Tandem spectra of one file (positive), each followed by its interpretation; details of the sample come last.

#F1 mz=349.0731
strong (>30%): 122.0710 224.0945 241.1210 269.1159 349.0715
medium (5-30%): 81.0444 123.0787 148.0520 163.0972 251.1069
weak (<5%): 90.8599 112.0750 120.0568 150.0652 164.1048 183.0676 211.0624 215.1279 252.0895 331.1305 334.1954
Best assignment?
Neutral losses: SO3 to 269.1159. Low-mass fragments fit 163.0972 C8H11N4+, 122.0710 C6H8N3+, 81.0444 C4H5N2+. No confident formula. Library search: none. tR 1.5 min.

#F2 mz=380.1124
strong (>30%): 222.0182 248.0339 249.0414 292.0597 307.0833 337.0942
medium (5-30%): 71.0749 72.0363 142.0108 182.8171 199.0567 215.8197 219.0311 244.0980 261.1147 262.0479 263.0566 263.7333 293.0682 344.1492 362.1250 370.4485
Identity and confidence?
Tentative formulas, best first: C21H18NO6+ (70% of fragment height). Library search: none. tR 4.5 min.

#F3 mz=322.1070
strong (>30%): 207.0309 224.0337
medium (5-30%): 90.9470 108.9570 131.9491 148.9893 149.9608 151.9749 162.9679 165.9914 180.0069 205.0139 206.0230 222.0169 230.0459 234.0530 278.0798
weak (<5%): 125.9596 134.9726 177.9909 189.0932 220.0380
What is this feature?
Probably not a sample metabolite as such: iron adduct ion, FeC12H26O6+. tR 1.9 min.

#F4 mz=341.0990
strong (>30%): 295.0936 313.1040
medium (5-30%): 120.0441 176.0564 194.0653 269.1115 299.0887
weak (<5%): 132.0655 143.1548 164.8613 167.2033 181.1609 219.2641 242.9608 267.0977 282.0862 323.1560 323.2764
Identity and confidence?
[M+H]+ of C15H12N6O4; best candidate, uncertain: Nc1nc2ncc(CN(C=O)c3ccc(C(=O)O)cc3)nc2c(=O)[nH]1. tR 4.0 min.
Peak assignments: m/z 120.0441 C7H6NO+; m/z 176.0564 C7H6N5O+ (loss of C8H7NO3); m/z 295.0936 C14H11N6O2+ (loss of CH2O2); m/z 299.0887 C13H11N6O3+ (loss of C2H2O); m/z 313.1040 C14H13N6O3+ (loss of CO)
Structure candidates for C15H12N6O4 [M+H]+, most likely first: Nc1nc2ncc(CN(C=O)c3ccc(C(=O)O)cc3)nc2c(=O)[nH]1 (0.55); Nc1nc2ncc(CNc3ccc(C(=O)C(=O)O)cc3)nc2c(=O)[nH]1 (0.05); something else (0.40)

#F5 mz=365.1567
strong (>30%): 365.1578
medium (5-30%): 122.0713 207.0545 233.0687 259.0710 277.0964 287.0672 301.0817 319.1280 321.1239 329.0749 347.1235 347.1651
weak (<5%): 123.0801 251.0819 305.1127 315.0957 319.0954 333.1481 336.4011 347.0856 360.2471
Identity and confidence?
Composition C14H30KO8+; not identified further. Another ion of the same compound would help confirm this. tR 4.4 min.

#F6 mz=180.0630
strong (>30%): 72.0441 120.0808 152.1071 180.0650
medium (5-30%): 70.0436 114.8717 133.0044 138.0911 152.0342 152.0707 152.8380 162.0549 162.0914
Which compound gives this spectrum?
C9H10NO3+; most likely C9H9NO3 as [M+H]+. No structure assigned. tR 3.6 min.
Peak assignments: m/z 72.0441 C3H6NO+ (loss of C6H4O2); m/z 152.0342 C7H6NO3+ (loss of C2H4); m/z 152.0707 C8H10NO2+ (loss of CO); m/z 162.0549 C9H8NO2+ (loss of H2O); m/z 180.0650 C9H10NO3+ (precursor)
Structure candidates for C9H9NO3 [M+H]+, most likely first: Adrenochrome, CN1CC(O)C2=CC(=O)C(=O)C=C21 (0.23); Erbstatin, O=CNC=Cc1cc(O)ccc1O (0.09); something else (0.68)

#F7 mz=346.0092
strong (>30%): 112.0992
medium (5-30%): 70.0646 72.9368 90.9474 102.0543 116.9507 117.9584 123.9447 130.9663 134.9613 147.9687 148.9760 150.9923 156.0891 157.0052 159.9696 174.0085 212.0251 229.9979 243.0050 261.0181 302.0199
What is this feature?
Probably not a sample metabolite as such: iron adduct ion, FeC10H14N2O8+. tR 0.9 min.

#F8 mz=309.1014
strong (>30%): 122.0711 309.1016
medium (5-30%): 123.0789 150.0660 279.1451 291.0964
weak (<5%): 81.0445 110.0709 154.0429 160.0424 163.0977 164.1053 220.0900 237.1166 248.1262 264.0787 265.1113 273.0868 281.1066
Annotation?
[M+H]+ of C13H16N4O3S; best candidate, uncertain: cycotiamine, CC(=C1CCOC(=O)S1)N(C=O)Cc1cnc(C)nc1N. tR 1.2 min.
Peak assignments: m/z 122.0711 C6H8N3+ (loss of C7H9NO3S); m/z 123.0789 C6H9N3+•; m/z 150.0660 C7H8N3O+ (loss of C6H9NO2S); m/z 163.0977 C8H11N4+ (loss of C5H6O3S); m/z 309.1016 C13H17N4O3S+ (precursor)
Structure candidates for C13H16N4O3S [M+H]+, most likely first: cycotiamine, CC(=C1CCOC(=O)S1)N(C=O)Cc1cnc(C)nc1N (0.53); something else (0.47)

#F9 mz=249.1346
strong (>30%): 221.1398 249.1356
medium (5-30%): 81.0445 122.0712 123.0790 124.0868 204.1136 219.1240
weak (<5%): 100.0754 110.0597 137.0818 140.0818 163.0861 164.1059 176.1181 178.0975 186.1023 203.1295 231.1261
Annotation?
Neutral losses: CO to 221.1398, CH2O to 219.1240, CH3NO to 204.1136. Tentative formulas, best first: C12H17N4O2+ (86% of fragment height). Top candidate: [M+H]+ of C12H16N4O2. Assuming C12H17N4O2+: fragments: 219.1240 C11H15N4O+, 204.1136 C11H14N3O+, 124.0868 C6H10N3+, 122.0712 C6H8N3+, 100.0754 C5H10NO+, 81.0445 C4H5N2+. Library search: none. tR 1.1 min.

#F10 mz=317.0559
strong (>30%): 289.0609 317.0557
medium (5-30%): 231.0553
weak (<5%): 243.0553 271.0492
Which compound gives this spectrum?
Neutral losses: CO to 289.0609, C3H2O3 to 231.0553. No confident formula. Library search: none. tR 0.8 min.

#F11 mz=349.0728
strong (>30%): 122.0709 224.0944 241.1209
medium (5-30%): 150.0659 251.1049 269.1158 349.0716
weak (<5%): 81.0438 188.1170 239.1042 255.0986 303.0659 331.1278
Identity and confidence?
Neutral losses: SO3 to 269.1158. Low-mass fragments fit 122.0709 C6H8N3+. No confident formula. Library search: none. tR 2.3 min.

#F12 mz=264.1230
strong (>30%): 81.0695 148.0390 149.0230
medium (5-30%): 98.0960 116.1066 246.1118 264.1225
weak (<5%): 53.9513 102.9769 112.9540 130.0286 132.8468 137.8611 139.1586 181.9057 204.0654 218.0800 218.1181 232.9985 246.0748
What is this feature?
[M+H]+ of C14H17NO4; best candidate, uncertain: 2-[(4-hydroxycyclohexyl)carbamoyl]benzoic acid, O=C(O)c1ccccc1C(=O)NC1CCC(O)CC1. tR 4.4 min.
Peak assignments: m/z 81.0695 C6H9+ (loss of C8H9NO4); m/z 98.0960 C6H12N+ (loss of C8H6O4); m/z 116.1066 C6H14NO+ (loss of C8H4O3); m/z 148.0390 C8H6NO2+ (loss of C6H12O2); m/z 149.0230 C8H5O3+ (loss of C6H13NO); m/z 246.1118 C14H16NO3+ (loss of H2O); m/z 264.1225 C14H18NO4+ (precursor)
Structure candidates, most likely first: 2-[(4-hydroxycyclohexyl)carbamoyl]benzoic acid, O=C(O)c1ccccc1C(=O)NC1CCC(O)CC1 as [M+H]+ (0.63); Phthalofyne, C#CC(C)(CC)OC(=O)c1ccccc1C(=O)O as [M+NH4]+ (0.04); something else (0.33)

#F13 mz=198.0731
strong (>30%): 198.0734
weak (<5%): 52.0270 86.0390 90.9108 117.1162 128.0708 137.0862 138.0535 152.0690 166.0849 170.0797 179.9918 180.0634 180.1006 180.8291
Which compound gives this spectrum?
Composition C7H13NNaO4+; not identified further. Another ion of the same compound would help confirm this. tR 1.8 min.

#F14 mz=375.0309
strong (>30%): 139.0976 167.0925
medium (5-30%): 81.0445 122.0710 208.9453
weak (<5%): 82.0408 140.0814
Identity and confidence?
Tentative formulas, best first: C9H13N4NaO9P+ (100% of fragment height); C16H12ClN4O3S+ (100% of fragment height). Top candidate: [M+Na]+ of C9H13N4O9P. Assuming C9H13N4NaO9P+: fragments: 208.9453 C2H3NaO8P+, 167.0925 C7H11N4O+, 140.0814 C6H10N3O+, 139.0976 C6H11N4+, 122.0710 C6H8N3+, 81.0445 C4H5N2+. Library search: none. tR 3.0 min.

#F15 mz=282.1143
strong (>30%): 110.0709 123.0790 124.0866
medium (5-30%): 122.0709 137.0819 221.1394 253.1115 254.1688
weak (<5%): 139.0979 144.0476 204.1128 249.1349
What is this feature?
Low-mass fragments fit 137.0819 C6H9N4+. No confident formula. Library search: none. tR 1.2 min.

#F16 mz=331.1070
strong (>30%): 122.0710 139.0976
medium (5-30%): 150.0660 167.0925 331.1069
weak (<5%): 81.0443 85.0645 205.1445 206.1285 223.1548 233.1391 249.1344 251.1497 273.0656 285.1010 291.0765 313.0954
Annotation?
C12H19N4O5S+; most likely C12H18N4O5S as [M+H]+. No structure assigned. A better scan would help confirm this. tR 1.0 min.
Peak assignments: m/z 122.0710 C6H8N3+; m/z 139.0976 C6H11N4+ (loss of C6H8O5S); m/z 150.0660 C7H8N3O+ (loss of C5H11NO4S); m/z 167.0925 C7H11N4O+ (loss of C5H8O4S); m/z 206.1285 C11H16N3O+ (loss of CH3NO4S); m/z 223.1548 C11H19N4O+ (loss of CO4S); m/z 285.1010 C11H17N4O3S+ (loss of CH2O2); m/z 331.1069 C12H19N4O5S+ (precursor)
Structure candidates for C12H18N4O5S [M+H]+, most likely first: CC(=C(CCO)S(=O)(=O)O)N(C=O)Cc1cnc(C)nc1N (0.28); something else (0.72)

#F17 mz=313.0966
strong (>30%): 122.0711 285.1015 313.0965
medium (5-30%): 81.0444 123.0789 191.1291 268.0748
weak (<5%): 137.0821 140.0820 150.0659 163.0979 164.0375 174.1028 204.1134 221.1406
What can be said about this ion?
Ion formula probably C12H17N4O4S+. tR 1.1 min.
Peak assignments: m/z 81.0444 C4H5N2+; m/z 122.0711 C6H8N3+ (loss of C6H9NO4S); m/z 137.0821 C6H9N4+ (loss of C6H8O4S); m/z 163.0979 C8H11N4+ (loss of C4H6O4S); m/z 164.0375 C5H10NO3S+ (loss of C7H7N3O); m/z 191.1291 C10H15N4+ (loss of C2H2O4S); m/z 204.1134 C11H14N3O+ (loss of CH3NO3S); m/z 268.0748 C11H14N3O3S+ (loss of CH3NO); m/z 285.1015 C11H17N4O3S+ (loss of CO); m/z 313.0965 C12H17N4O4S+ (precursor)

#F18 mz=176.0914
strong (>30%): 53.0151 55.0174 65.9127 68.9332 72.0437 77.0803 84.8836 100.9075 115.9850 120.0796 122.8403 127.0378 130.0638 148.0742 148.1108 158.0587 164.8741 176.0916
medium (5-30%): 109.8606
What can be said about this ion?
Ion formula probably C7H14NO4+. tR 2.0 min.

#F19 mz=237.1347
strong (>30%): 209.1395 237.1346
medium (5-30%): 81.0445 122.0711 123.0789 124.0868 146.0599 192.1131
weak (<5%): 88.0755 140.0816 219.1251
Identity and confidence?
C11H17N4O2+; most likely C11H16N4O2 as [M+H]+. No structure assigned. Likely class: Diazines. tR 1.0 min.
Peak assignments: m/z 81.0445 C4H5N2+ (loss of C7H12N2O2); m/z 122.0711 C6H8N3+ (loss of C5H9NO2); m/z 123.0789 C6H9N3+•; m/z 124.0868 C6H10N3+ (loss of C5H7NO2); m/z 146.0599 C9H8NO+ (loss of C2H9N3O); m/z 192.1131 C10H14N3O+ (loss of CH3NO); m/z 209.1395 C10H17N4O+ (loss of CO); m/z 237.1346 C11H17N4O2+ (precursor)
Structure candidates for C11H16N4O2 [M+H]+, most likely first: CC(=O)C(C)N(C=O)Cc1cnc(C)nc1N (in silico) (0.16); CC(=CCO)N(C=O)Cc1cnc(C)nc1N (in silico) (0.04); something else (0.80)

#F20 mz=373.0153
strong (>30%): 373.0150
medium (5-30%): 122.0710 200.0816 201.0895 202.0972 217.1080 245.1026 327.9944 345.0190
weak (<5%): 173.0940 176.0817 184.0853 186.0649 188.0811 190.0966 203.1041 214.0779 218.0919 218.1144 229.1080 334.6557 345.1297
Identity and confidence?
Neutral losses: CO to 345.0190, CH3NO to 327.9944. Low-mass fragments fit 122.0710 C6H8N3+. No confident formula. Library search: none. tR 2.7 min.

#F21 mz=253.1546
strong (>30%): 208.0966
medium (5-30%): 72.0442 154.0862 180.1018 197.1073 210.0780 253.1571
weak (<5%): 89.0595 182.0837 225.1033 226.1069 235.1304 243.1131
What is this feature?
C13H21N2O3+; most likely C13H20N2O3 as [M+H]+. No structure assigned. tR 4.0 min.
Peak assignments: m/z 72.0442 C3H6NO+ (loss of C10H15NO2); m/z 154.0862 C8H12NO2+ (loss of C5H9NO); m/z 180.1018 C10H14NO2+ (loss of C3H7NO); m/z 208.0966 C11H14NO3+ (loss of C2H7N); m/z 253.1571 C13H21N2O3+ (precursor)
Structure candidates for C13H20N2O3 [M+H]+, most likely first: COc1ccc(OC(=O)N(C)C)c(CN(C)C)c1 (0.06); COc1ccc(CN(C)C)c(OC(=O)N(C)C)c1 (0.04); something else (0.90)

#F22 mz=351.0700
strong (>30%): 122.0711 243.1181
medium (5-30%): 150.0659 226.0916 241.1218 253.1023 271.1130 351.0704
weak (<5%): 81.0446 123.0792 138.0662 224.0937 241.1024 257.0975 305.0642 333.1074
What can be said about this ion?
Neutral losses: SO3 to 271.1130. Low-mass fragments fit 122.0711 C6H8N3+. No confident formula. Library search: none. tR 2.7 min.

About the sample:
Source given for the study: environmental samples
MS platform: Q Exactive
Preparation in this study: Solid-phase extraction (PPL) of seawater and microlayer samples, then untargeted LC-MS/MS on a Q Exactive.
Sample metadata: material: sea surface microlayer; extract: solid-phase extraction (PPL); setting: seaspray mesocosm
Title: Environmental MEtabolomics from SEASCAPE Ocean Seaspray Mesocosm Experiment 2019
